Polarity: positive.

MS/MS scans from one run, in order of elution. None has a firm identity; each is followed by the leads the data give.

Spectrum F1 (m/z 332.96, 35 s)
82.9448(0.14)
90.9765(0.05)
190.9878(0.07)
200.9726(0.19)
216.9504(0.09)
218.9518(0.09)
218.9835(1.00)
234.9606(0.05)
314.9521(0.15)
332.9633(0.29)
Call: Reads as inorganic or metal-containing ion. Estimated probability 0.65.

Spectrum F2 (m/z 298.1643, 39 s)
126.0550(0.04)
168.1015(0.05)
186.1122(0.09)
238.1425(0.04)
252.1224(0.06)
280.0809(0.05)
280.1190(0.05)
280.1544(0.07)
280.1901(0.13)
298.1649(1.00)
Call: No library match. Formula: undetermined. By mass alone: 126.0550 C6H8NO2+.

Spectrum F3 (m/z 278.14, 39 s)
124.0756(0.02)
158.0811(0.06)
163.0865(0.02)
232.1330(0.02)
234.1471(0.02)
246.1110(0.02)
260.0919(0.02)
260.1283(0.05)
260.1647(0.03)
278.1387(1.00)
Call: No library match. Formula: undetermined. By mass alone: 158.0811 C7H12NO3+, 124.0756 C7H10NO+.

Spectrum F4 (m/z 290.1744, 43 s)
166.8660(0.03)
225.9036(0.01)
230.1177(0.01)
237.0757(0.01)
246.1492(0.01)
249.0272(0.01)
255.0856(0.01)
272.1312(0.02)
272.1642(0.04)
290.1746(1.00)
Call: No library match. Formula: undetermined.

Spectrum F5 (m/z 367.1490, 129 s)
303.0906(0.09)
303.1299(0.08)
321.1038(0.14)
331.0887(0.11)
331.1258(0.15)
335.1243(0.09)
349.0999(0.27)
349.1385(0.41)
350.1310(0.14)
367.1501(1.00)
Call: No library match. Formula: undetermined.

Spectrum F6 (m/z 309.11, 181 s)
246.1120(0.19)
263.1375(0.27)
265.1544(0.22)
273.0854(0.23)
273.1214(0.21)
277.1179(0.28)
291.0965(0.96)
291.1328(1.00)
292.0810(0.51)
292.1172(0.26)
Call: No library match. Formula: undetermined.

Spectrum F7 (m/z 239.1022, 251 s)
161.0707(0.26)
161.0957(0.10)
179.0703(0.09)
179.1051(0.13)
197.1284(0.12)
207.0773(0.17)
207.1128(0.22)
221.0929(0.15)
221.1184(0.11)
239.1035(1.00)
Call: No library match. Formula: undetermined.

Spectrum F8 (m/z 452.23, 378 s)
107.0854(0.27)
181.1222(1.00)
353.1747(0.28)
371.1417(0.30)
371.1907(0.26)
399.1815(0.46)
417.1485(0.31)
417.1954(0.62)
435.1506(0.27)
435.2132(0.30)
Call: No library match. Formula: undetermined. By mass alone: 107.0854 C8H11+.

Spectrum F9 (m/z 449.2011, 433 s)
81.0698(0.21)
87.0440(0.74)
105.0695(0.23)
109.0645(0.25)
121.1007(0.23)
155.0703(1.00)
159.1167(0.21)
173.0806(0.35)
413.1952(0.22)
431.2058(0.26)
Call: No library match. Formula: undetermined. By mass alone: 173.0806 C8H13O4+, 159.1167 C12H15+, 155.0703 C8H11O3+, 121.1007 C9H13+, 109.0645 C7H9O+, 105.0695 C8H9+, 87.0440 C4H7O2+, 81.0698 C6H9+.

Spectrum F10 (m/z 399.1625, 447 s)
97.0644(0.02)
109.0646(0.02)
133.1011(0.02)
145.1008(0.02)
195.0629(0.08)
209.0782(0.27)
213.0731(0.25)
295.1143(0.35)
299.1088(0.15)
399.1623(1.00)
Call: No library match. Formula: undetermined. By mass alone: 133.1011 C10H13+, 109.0646 C7H9O+, 97.0644 C6H9O+.

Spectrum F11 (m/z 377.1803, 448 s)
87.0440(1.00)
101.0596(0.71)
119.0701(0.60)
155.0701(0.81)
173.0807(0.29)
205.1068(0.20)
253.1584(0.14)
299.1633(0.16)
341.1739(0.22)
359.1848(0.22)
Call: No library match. Formula: undetermined. By mass alone: 173.0807 C8H13O4+, 155.0701 C8H11O3+, 119.0701 C5H11O3+, 101.0596 C5H9O2+, 87.0440 C4H7O2+.

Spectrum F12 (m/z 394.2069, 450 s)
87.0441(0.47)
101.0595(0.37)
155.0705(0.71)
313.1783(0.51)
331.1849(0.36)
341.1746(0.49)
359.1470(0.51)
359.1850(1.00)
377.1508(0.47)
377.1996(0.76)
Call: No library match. Formula: undetermined. By mass alone: 155.0705 C8H11O3+, 101.0595 C5H9O2+, 87.0441 C4H7O2+.

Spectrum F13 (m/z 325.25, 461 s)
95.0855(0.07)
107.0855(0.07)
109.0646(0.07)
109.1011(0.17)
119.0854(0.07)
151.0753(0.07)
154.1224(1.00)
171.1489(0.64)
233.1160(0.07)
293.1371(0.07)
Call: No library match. Formula: undetermined. By mass alone: 171.1489 C9H19N2O+, 154.1224 C9H16NO+, 151.0753 C9H11O2+, 119.0854 C9H11+, 109.1011 C8H13+, 109.0646 C7H9O+, 107.0855 C8H11+, 95.0855 C7H11+.

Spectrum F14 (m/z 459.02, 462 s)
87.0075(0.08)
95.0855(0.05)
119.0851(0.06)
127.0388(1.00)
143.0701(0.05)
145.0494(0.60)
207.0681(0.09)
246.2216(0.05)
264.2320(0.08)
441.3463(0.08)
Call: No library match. Formula: undetermined. By mass alone: 145.0494 C6H9O4+, 143.0701 C7H11O3+, 127.0388 C6H7O3+, 119.0851 C9H11+, 95.0855 C7H11+, 87.0075 C3H3O3+.

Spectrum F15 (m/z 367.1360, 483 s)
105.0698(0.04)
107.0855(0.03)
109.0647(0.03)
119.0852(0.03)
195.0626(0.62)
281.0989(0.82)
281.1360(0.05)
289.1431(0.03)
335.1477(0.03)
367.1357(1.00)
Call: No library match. Formula: undetermined.

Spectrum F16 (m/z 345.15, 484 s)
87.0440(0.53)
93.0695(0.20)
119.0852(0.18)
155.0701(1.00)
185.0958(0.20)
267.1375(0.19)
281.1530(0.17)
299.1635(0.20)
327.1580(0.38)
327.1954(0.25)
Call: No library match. Formula: undetermined. By mass alone: 155.0701 C8H11O3+, 119.0852 C9H11+, 93.0695 C7H9+, 87.0440 C4H7O2+.

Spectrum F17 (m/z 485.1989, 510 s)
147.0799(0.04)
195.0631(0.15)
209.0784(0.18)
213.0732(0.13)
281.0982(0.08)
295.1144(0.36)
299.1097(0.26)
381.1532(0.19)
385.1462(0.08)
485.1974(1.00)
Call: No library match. Formula: undetermined. By mass alone: 147.0799 C10H11O+.

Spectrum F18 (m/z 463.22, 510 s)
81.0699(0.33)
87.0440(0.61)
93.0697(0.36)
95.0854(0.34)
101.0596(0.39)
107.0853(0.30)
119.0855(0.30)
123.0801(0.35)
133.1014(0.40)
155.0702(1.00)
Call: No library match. Formula: undetermined. By mass alone: 155.0702 C8H11O3+, 133.1014 C10H13+, 123.0801 C8H11O+, 119.0855 C9H11+, 107.0853 C8H11+, 101.0596 C5H9O2+, 95.0854 C7H11+, 93.0697 C7H9+, 87.0440 C4H7O2+, 81.0699 C6H9+.

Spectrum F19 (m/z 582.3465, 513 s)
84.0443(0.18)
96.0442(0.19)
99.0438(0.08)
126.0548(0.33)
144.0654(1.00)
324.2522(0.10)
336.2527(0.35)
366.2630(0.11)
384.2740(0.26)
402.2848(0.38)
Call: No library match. Formula: undetermined. By mass alone: 144.0654 C6H10NO3+, 126.0548 C6H8NO2+, 99.0438 C5H7O2+, 96.0442 C5H6NO+, 84.0443 C4H6NO+. Commonly read as 84.0443 (glutamate or glutamine fragment), though other structures fit.

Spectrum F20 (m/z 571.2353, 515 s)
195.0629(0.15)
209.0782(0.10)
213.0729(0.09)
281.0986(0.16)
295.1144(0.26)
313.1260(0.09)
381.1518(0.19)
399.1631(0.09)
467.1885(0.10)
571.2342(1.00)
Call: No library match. Formula: undetermined.

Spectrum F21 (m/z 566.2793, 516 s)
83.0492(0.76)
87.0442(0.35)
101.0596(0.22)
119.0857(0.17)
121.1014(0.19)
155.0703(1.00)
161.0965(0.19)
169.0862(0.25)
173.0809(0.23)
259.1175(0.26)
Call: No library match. Formula: undetermined. By mass alone: 173.0809 C8H13O4+, 169.0862 C9H13O3+, 155.0703 C8H11O3+, 121.1014 C9H13+, 119.0857 C9H11+, 101.0596 C5H9O2+, 87.0442 C4H7O2+, 83.0492 C5H7O+.

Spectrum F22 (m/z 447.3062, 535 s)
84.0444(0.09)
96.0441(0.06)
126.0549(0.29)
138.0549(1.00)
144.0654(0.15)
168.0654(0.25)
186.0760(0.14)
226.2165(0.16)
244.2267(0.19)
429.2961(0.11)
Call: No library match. Formula: undetermined. By mass alone: 168.0654 C8H10NO3+, 144.0654 C6H10NO3+, 138.0549 C7H8NO2+, 126.0549 C6H8NO2+, 96.0441 C5H6NO+, 84.0444 C4H6NO+.

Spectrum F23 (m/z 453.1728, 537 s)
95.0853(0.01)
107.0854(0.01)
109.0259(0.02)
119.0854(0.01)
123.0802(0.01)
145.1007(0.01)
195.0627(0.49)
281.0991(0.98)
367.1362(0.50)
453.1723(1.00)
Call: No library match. Formula: undetermined.

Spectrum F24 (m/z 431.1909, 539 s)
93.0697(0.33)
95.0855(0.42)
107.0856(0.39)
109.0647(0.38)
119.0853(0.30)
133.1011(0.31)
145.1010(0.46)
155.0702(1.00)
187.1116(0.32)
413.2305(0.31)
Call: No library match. Formula: undetermined. By mass alone: 155.0702 C8H11O3+, 133.1011 C10H13+, 119.0853 C9H11+, 109.0647 C7H9O+, 107.0856 C8H11+, 95.0855 C7H11+, 93.0697 C7H9+.

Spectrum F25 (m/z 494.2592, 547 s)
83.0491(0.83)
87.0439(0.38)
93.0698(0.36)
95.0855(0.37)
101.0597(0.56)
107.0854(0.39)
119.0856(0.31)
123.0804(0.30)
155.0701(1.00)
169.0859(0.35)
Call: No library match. Formula: undetermined. By mass alone: 169.0859 C9H13O3+, 155.0701 C8H11O3+, 123.0804 C8H11O+, 119.0856 C9H11+, 107.0854 C8H11+, 101.0597 C5H9O2+, 95.0855 C7H11+, 93.0698 C7H9+, 87.0439 C4H7O2+, 83.0491 C5H7O+.

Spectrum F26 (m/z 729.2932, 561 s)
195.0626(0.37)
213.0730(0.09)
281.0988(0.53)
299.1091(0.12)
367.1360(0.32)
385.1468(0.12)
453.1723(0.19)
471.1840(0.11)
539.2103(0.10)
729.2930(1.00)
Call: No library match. Formula: undetermined.

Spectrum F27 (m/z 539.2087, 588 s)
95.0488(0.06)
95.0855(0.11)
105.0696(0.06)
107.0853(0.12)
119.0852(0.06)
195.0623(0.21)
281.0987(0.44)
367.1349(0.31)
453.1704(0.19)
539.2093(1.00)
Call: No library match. Formula: undetermined. By mass alone: 119.0852 C9H11+, 107.0853 C8H11+, 105.0696 C8H9+, 95.0855 C7H11+, 95.0488 C6H7O+.

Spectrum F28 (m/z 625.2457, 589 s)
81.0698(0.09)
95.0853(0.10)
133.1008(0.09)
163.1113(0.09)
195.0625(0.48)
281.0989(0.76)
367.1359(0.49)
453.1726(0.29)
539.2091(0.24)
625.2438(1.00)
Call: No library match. Formula: undetermined. By mass alone: 163.1113 C11H15O+, 133.1008 C10H13+, 95.0853 C7H11+, 81.0698 C6H9+.

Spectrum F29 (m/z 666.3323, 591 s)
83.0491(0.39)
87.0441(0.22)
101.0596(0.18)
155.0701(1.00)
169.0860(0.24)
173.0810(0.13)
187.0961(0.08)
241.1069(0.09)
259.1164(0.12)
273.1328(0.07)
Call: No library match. Formula: undetermined. By mass alone: 173.0810 C8H13O4+, 169.0860 C9H13O3+, 155.0701 C8H11O3+, 101.0596 C5H9O2+, 87.0441 C4H7O2+, 83.0491 C5H7O+.

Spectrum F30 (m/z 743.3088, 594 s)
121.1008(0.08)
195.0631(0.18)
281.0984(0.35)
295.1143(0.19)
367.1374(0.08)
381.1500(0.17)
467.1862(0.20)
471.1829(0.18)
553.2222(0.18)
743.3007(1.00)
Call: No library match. Formula: undetermined. By mass alone: 121.1008 C9H13+.

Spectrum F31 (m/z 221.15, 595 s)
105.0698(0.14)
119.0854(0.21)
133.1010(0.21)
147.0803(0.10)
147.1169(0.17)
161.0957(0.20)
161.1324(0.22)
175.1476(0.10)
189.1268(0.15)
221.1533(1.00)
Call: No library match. Formula: undetermined.

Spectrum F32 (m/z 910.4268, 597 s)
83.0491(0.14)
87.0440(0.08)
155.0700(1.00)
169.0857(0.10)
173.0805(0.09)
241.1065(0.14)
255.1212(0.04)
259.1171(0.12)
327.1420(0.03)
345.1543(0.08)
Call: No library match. Formula: undetermined. By mass alone: 173.0805 C8H13O4+, 169.0857 C9H13O3+, 155.0700 C8H11O3+, 87.0440 C4H7O2+, 83.0491 C5H7O+.

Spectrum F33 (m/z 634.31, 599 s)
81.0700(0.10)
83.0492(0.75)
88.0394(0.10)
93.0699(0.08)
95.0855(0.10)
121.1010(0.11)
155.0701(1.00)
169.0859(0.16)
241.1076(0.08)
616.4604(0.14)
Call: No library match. Formula: undetermined. By mass alone: 169.0859 C9H13O3+, 155.0701 C8H11O3+, 121.1010 C9H13+, 95.0855 C7H11+, 93.0699 C7H9+, 88.0394 C3H6NO2+, 83.0492 C5H7O+, 81.0700 C6H9+.

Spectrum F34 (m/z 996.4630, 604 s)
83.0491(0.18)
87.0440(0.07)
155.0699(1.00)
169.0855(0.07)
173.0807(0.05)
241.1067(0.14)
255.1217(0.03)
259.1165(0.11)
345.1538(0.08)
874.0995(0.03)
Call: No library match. Formula: undetermined. By mass alone: 155.0699 C8H11O3+, 87.0440 C4H7O2+, 83.0491 C5H7O+.
